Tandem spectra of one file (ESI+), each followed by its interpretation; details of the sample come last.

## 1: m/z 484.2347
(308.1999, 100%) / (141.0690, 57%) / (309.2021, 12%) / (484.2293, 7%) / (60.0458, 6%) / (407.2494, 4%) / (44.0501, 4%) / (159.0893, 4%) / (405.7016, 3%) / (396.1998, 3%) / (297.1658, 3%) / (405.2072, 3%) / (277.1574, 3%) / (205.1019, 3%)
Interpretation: Fragments: 308.1999 C21H26NO+, 141.0690 C11H9+. Tentatively CN(CC=CC#CC(C)(C)COC1OC(C(=O)O)C(O)C(O)C1O)Cc1cccc2ccccc12 or a related isomer (C27H33NO7, [M+H]+).
Candidates for C27H33NO7 [M+H]+, with the chance of each: 62% CN(CC=CC#CC(C)(C)COC1OC(C(=O)O)C(O)C(O)C1O)Cc1cccc2ccccc12 | 38% none of these

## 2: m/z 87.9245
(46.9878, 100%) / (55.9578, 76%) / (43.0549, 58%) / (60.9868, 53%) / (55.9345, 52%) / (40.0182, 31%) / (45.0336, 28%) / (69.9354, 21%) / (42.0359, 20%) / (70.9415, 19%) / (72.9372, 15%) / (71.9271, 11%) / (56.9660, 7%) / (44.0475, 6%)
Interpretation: No formula scored well. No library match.

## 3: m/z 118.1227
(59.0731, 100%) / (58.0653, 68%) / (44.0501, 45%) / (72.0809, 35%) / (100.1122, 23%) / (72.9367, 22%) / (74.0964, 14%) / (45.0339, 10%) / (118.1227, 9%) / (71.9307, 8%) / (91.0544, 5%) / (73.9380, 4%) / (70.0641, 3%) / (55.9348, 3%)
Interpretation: Mass differences fit H2O to 100.1122, C2H6O to 72.0809. Fragment formulas: 100.1122 C6H14N+, 72.0809 C4H10N+, 58.0653 C3H8N+, 44.0501 C2H6N+. Likely N,N-Diethylethanolamine, CCN(CC)CCO (C6H15NO, [M+H]+). Likely class: Organonitrogen compounds.
Candidates for C6H15NO [M+H]+, with the chance of each: 79% N,N-Diethylethanolamine, CCN(CC)CCO | 21% none of these

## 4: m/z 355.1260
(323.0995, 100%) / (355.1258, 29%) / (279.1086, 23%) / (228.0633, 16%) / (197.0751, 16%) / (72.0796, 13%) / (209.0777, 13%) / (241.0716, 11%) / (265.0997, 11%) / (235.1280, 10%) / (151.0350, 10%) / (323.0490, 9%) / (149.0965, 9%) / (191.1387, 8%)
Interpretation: Mass differences fit CH4O to 323.0995. Small ions: 149.0965 C10H13O+. No formula scored well. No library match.

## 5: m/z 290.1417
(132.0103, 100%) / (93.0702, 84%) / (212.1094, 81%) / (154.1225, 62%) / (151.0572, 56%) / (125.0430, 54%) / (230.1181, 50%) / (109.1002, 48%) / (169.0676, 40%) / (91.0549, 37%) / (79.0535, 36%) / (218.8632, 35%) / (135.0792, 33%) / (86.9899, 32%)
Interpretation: Likely formula C13H23NO4S ([M+H]+, ion C13H24NO4S+). Likely class: Carboxylic acids and derivatives. A better scan would help confirm this.
Candidates for C13H23NO4S [M+H]+, with the chance of each: 17% COC(=O)CCCCCCCC1NC(C(=O)O)CS1 (in silico) | 83% none of these

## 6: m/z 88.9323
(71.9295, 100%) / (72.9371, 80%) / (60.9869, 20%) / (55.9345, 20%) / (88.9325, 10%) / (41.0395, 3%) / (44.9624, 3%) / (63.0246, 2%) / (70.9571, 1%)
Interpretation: Reads as inorganic or metal-containing ion.

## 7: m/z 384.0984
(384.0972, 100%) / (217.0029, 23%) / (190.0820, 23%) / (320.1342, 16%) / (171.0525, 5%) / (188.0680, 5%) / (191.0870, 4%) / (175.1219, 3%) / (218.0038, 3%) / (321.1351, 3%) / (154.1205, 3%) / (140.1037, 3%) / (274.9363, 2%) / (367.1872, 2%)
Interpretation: Assigned ions: 217.0029 C8H6N2NaO2S+, 190.0820 C6H12N3O4+. Likely Omeprazole sulfone, COc1ccc2nc(S(=O)(=O)Cc3ncc(C)c(OC)c3C)[nH]c2c1 (C17H19N3O4S, [M+Na]+). Likely class: Benzimidazoles.
Candidates for C17H19N3O4S [M+Na]+, with the chance of each: 82% Omeprazole sulfone, COc1ccc2nc(S(=O)(=O)Cc3ncc(C)c(OC)c3C)[nH]c2c1 | 5% 5-hydroxyomeprazole, COc1ccc2nc([S+]([O-])Cc3ncc(CO)c(OC)c3C)[nH]c2c1 | 13% none of these

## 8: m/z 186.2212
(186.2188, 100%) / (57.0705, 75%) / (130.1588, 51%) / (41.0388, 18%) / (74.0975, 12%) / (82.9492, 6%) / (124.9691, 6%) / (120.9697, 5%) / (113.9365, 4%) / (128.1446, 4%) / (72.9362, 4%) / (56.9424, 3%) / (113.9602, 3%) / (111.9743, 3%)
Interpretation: Mass differences fit C4H8 to 130.1588. Small ions: 130.1588 C8H20N+, 57.0705 C4H9+. Tentative formulas, best first: C12H28N+, score 0.63. Top candidate: [M+H]+ of C12H27N. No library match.

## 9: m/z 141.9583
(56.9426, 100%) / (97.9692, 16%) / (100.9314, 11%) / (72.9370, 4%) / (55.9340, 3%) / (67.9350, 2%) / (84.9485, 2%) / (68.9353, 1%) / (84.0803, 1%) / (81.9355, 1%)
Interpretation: Reads as inorganic or metal-containing ion.

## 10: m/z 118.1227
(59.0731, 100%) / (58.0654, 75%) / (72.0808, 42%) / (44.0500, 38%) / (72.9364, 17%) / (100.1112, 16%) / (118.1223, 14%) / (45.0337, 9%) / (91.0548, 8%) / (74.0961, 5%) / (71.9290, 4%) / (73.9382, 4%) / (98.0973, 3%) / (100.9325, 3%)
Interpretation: Mass differences fit H2O to 100.1112, C2H6O to 72.0808. Likely N,N-Diethylethanolamine, CCN(CC)CCO (C6H15NO, [M+H]+). Likely class: Organonitrogen compounds.
Candidates for C6H15NO [M+H]+, with the chance of each: 79% N,N-Diethylethanolamine, CCN(CC)CCO | 21% none of these

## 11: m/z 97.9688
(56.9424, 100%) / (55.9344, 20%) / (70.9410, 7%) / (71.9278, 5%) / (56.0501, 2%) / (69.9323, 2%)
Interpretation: Reads as inorganic or metal-containing ion.

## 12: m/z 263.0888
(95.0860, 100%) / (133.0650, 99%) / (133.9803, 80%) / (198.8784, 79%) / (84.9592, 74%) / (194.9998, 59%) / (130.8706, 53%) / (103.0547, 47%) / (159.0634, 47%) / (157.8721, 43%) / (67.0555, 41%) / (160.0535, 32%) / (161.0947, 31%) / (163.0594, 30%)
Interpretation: Small ions: 103.0547 C8H7+, 95.0860 C7H11+. No formula scored well. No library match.

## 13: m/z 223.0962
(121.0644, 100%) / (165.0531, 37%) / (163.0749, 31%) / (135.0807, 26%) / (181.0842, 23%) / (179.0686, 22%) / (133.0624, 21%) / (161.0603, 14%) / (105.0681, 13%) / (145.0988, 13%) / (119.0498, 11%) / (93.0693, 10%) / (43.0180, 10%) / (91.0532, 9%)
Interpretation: Mass differences fit C2H2O to 181.0842, C2H4O2 to 163.0749. Tentative composition C12H15O4+. This spectrum alone may not be enough to confirm it.

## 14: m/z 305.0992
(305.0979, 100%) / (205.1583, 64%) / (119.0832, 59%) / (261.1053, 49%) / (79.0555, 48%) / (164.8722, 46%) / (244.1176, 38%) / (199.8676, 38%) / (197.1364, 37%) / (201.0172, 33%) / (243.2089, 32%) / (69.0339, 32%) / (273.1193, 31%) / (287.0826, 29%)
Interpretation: Small ions: 69.0339 C4H5O+. No formula scored well. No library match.

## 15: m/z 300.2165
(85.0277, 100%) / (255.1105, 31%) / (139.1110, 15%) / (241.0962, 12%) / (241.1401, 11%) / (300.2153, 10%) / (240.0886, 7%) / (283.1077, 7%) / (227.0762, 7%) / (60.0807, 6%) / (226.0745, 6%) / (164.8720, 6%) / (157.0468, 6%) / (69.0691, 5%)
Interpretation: Tentative composition C16H30NO4+. This spectrum alone may not be enough to confirm it.

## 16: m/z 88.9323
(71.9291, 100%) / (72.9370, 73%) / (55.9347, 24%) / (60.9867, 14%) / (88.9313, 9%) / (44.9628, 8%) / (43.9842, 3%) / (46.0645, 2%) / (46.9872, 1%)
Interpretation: Reads as inorganic or metal-containing ion.

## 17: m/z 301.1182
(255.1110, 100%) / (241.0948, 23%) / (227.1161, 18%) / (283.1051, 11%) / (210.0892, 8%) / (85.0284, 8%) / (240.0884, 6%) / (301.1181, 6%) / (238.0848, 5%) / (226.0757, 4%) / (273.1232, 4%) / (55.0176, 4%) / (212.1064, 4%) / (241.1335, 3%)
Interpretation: Mass differences fit CH2O2 to 255.1110, C2H2O3 to 227.1161. Assigned ions: 255.1110 C15H15N2O2+, 238.0848 C15H12NO2+, 85.0284 C4H5O2+. Likely formula C16H16N2O4 ([M+H]+, ion C16H17N2O4+).
Candidates for C16H16N2O4 [M+H]+, with the chance of each: 5% C=CC1=C(C)C(=CC2=C(C)C(=CCC(=O)O)C(=O)N2)NC1=O (in silico) | 5% C=CC1=C(C)C(=O)NC1=CC1=C(C)C(=CCC(=O)O)C(=O)N1 (in silico) | 90% none of these

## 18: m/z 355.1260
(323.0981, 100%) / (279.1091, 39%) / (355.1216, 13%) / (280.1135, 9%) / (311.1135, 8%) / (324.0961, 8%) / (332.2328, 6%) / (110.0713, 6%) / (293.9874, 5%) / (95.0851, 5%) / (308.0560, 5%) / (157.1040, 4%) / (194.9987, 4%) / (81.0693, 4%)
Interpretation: Mass differences fit CH4O to 323.0981. Likely formula C17H20N2O5 ([M+Na]+, ion C17H20N2NaO5+). Another ion of the same compound would help confirm this.

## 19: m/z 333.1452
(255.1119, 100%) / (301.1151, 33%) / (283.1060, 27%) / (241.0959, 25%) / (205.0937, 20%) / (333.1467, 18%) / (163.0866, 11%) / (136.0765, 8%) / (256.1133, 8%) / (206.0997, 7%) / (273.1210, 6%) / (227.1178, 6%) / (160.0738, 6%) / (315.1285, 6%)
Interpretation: Main product ions: 283.1060 C16H15N2O3+, 255.1119 C15H15N2O2+, 241.0959 C14H13N2O2+, 163.0866 C9H11N2O+. Likely formula C17H20N2O5 ([M+H]+, ion C17H21N2O5+).

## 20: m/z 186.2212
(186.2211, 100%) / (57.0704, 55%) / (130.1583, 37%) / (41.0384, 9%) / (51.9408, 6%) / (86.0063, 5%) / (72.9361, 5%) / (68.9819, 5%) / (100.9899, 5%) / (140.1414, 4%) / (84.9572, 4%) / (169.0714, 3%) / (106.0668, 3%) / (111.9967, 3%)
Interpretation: Mass differences fit C4H8 to 130.1583. Tentative composition C12H28N+. This spectrum alone may not be enough to confirm it.

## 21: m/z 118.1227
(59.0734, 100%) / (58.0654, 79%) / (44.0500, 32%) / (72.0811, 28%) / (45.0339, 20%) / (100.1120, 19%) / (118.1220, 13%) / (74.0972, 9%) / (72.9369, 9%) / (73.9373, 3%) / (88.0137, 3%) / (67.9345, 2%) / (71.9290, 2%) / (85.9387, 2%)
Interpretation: Mass differences fit H2O to 100.1120, C2H6O to 72.0811. Fragment formulas: 72.0811 C4H10N+, 58.0654 C3H8N+, 44.0500 C2H6N+. Likely N,N-Diethylethanolamine, CCN(CC)CCO (C6H15NO, [M+H]+). Likely class: Organonitrogen compounds.
Candidates for C6H15NO [M+H]+, with the chance of each: 80% N,N-Diethylethanolamine, CCN(CC)CCO | 20% none of these

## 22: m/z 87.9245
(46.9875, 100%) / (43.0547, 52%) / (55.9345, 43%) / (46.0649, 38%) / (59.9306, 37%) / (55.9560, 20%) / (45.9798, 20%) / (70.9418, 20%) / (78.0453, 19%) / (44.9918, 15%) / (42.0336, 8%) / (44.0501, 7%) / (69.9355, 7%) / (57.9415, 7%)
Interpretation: Mass differences fit CO to 59.9306. No formula scored well. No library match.

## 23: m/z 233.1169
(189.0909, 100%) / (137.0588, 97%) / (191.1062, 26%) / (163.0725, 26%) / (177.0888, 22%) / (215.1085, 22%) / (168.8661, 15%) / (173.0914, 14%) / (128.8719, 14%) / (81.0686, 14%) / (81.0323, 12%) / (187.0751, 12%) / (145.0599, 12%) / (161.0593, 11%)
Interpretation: Mass differences fit C2H2O to 191.1062, C2H6O to 187.0751. Tentative composition C14H17O3+. This spectrum alone may not be enough to confirm it.
Candidates for C14H18O4 [M+H-H2O]+, with the chance of each: 13% delta-CEHC, Cc1cc(O)cc2c1OC(C)(CCC(=O)O)CC2 | 87% none of these

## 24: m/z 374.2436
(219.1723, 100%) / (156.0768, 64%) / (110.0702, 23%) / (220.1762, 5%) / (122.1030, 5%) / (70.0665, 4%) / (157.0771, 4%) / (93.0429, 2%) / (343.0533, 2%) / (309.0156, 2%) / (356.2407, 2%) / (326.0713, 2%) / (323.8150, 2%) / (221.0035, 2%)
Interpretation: Small ions: 110.0702 C5H8N3+. Tentative formulas, best first: C21H32N3O3+, score 0.18. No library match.

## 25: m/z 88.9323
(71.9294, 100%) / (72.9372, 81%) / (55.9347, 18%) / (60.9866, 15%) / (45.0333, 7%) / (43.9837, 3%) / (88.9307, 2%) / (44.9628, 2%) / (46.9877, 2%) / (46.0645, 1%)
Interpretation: Reads as inorganic or metal-containing ion.

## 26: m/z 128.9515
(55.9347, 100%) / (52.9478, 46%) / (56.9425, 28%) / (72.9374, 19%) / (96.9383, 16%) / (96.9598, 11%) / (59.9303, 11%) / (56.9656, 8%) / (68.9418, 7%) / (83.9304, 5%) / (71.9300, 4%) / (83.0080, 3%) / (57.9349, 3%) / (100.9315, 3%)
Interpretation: Reads as inorganic or metal-containing ion.

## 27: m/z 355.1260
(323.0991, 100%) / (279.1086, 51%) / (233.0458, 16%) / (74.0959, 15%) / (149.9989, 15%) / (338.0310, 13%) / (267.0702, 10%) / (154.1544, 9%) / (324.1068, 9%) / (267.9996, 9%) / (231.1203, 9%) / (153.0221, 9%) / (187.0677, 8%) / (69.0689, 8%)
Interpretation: Mass differences fit CH4O to 323.0991. Small ions: 74.0959 C4H12N+, 69.0689 C5H9+. No formula scored well. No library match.

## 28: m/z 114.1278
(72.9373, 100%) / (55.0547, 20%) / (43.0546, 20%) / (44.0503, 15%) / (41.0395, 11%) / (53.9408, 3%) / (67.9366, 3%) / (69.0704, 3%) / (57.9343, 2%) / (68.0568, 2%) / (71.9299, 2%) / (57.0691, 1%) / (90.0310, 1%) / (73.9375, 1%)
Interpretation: Mass differences fit C3H9N to 55.0547. Tentative composition C7H16N+. This spectrum alone may not be enough to confirm it. Much of the strong signal is not assigned to this ion.

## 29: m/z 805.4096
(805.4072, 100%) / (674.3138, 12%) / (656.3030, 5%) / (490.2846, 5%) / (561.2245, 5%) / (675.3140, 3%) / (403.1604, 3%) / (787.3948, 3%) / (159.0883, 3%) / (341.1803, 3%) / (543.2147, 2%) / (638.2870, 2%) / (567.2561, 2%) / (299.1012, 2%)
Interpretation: Mass differences fit H2O to 787.3948. Tentatively CC(C)CC(NC(=O)C(C)NC(=O)C(CO)NC(=O)C(CC(C)C)NC(=O)C(Cc1c[nH]c2ccccc12)NC(=O)C(CCC(=O)O)NC(=O)C(N)CO)C(=O)O or a related isomer (C37H56N8O12, [M+H]+). A better scan would help confirm this.

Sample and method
Organism or sample type: Homo sapiens
Acquired on: 6545 Q-TOF LC/MS
Project: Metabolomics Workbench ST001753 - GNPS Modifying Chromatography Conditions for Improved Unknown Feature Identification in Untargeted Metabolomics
Tags: GNPS
MassIVE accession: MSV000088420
